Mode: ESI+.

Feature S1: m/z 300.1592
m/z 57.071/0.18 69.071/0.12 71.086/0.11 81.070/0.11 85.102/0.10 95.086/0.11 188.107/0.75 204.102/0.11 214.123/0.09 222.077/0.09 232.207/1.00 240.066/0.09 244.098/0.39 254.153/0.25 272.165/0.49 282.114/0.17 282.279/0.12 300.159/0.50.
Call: Losses from the precursor: CO to 272.165, C4H8 to 244.098. Fragments: 272.165 C17H22NO2+, 244.098 C14H14NO3+, 188.107 C12H14NO+, 81.070 C6H9+, 69.071 C5H9+, 57.071 C4H9+. Composition C18H22NO3+; not identified further. Estimated probability 0.99. Observed at 756 s.

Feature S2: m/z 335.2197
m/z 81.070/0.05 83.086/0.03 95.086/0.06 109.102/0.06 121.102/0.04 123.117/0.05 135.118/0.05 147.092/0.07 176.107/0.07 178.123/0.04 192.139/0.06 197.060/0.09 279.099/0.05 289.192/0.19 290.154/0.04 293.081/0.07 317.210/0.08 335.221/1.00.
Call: Losses from the precursor: H2O to 317.210. Fragments with one fitting formula: 123.117 C9H15+, 109.102 C8H13+, 95.086 C7H11+. No formula scored well. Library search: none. Observed at 758 s.

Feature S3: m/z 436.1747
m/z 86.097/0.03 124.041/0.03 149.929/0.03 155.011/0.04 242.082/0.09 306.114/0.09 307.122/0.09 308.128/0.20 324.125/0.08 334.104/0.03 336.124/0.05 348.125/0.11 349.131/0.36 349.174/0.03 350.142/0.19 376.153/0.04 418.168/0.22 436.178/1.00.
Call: Assigned ions: 418.168 C25H24NO5+, 348.125 C21H18NO4+. Ion formula probably C25H26NO6+. Observed at 756 s.

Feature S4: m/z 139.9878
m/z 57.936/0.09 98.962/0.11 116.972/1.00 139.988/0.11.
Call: Reads as inorganic or metal-containing ion. Estimated probability 0.80. Observed at 756 s.

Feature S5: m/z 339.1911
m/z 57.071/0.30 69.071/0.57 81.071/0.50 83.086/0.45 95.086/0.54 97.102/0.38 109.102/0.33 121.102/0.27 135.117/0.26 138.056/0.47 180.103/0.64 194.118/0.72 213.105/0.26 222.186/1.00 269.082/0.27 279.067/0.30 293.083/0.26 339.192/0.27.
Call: Ranked ion formulas (unconfirmed): C17H27N2O5+ (score 0.52, explains 67%). If right, neutral C17H26N2O5, [M+H]+. Assuming C17H27N2O5+: main product ions: 222.186 C14H24NO+, 194.118 C11H16NO2+, 180.103 C10H14NO2+, 69.071 C5H9+. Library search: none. Observed at 757 s.

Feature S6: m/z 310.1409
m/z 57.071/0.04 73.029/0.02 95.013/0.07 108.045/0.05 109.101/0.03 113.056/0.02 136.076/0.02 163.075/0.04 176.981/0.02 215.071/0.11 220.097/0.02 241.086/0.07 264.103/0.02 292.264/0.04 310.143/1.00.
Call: Assigned ions: 241.086 C15H13O3+, 215.071 C13H11O3+, 95.013 C5H3O2+. Ion formula probably C17H21NNaO3+. Estimated probability 0.67. Observed at 756 s.

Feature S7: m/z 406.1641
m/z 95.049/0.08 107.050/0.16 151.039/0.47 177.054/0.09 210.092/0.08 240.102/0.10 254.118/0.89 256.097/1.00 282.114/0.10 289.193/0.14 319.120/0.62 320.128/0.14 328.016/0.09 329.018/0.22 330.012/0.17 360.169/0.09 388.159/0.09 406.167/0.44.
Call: Fragments with one fitting formula: 107.050 C7H7O+, 95.049 C6H7O+. No formula scored well. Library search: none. Observed at 757 s.

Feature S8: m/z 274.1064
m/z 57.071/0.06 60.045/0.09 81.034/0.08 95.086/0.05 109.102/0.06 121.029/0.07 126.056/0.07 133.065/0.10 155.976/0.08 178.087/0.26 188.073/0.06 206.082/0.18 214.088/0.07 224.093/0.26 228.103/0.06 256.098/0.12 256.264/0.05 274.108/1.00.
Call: Losses from the precursor: H2O to 256.098, CH2O2 to 228.103. Ion formula probably C15H16NO4+. This scan alone may not settle the call. Estimated probability 0.55. Observed at 757 s.

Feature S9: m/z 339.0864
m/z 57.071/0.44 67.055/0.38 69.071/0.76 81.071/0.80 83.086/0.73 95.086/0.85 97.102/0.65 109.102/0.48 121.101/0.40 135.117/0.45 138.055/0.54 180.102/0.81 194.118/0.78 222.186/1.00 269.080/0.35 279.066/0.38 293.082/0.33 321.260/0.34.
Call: Losses from the precursor: CH2O2 to 293.082. Fragments: 293.082 C18H13O4+, 279.066 C17H11O4+, 67.055 C5H7+. Ion formula probably C19H15O6+. Observed at 757 s.

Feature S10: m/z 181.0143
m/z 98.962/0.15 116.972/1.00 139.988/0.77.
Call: Reads as inorganic or metal-containing ion. Estimated probability 0.80. Observed at 756 s.

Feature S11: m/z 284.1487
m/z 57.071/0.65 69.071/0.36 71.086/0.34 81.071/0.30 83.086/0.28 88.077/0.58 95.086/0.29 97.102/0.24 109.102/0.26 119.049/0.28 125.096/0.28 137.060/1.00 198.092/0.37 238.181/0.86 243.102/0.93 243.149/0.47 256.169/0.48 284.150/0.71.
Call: Losses from the precursor: C8H13NO5 to 81.071. Fragments with one fitting formula: 88.077 C4H10NO+, 71.086 C5H11+, 69.071 C5H9+. No formula scored well. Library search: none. Observed at 757 s.

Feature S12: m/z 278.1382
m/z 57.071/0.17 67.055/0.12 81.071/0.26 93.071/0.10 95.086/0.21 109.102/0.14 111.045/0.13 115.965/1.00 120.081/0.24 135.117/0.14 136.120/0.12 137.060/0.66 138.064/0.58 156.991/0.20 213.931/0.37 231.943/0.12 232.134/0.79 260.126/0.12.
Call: Losses from the precursor: CH2O2 to 232.134. Fragments: 232.134 C14H18NO2+, 137.060 C8H9O2+. Ion C15H20NO4+, likely [M+H]+ of C15H19NO4; structure open. Estimated probability 0.77. Observed at 756 s.

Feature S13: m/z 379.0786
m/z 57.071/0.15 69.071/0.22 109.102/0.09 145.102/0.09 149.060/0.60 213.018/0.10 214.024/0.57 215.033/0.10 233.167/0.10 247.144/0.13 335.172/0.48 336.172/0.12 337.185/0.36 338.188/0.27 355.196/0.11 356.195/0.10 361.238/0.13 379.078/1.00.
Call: Fragments: 215.033 C10H8NaO4+, 213.018 C10H6NaO4+, 149.060 C9H9O2+, 145.102 C11H13+, 69.071 C5H9+, 57.071 C4H9+. Ion formula probably C19H16NaO7+. Observed at 756 s.

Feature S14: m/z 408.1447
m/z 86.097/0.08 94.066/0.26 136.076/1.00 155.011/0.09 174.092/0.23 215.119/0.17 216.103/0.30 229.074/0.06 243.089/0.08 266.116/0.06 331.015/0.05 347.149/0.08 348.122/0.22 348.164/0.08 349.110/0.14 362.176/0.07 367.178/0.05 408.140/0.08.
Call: Fragments with one fitting formula: 136.076 C8H10NO+, 94.066 C6H8N+, 86.097 C5H12N+. Possible markers: 136.076 (tyrosine immonium). No formula scored well. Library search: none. Observed at 758 s.

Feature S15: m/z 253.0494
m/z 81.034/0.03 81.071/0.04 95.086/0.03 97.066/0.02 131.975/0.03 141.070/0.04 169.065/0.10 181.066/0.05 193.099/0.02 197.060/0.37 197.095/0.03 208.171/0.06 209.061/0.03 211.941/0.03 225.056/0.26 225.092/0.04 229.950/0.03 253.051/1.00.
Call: Losses from the precursor: CO to 225.056. Peaks explained: 225.056 C14H9O3+, 209.061 C14H9O2+, 197.060 C13H9O2+, 181.066 C13H9O+, 169.065 C12H9O+. Ion C15H9O4+, likely [M+H]+ of C15H8O4; structure open. Estimated probability 0.79. Observed at 757 s.

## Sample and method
Source given for the study: cereal vinegar sediment (food)
Instrument: Q Exactive HF-X
Study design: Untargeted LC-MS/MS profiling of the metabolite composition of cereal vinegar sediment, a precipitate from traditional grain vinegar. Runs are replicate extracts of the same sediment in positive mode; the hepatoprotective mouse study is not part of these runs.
Method: positive mode, HSS T3, Q Exactive HF-X
Extract: 80% methanol
Material: cereal vinegar sediment
Project: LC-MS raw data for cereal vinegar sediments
